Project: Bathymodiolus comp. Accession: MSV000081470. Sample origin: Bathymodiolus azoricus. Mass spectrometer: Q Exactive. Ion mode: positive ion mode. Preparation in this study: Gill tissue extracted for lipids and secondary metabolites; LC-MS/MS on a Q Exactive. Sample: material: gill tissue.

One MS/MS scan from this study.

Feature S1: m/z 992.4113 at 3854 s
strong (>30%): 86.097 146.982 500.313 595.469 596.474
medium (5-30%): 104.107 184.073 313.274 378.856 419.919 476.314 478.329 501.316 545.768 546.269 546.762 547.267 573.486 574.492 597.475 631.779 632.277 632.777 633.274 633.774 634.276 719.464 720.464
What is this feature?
Fragments with one fitting formula: 104.107 C5H14NO+, 86.097 C5H12N+. No confident formula. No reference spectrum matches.
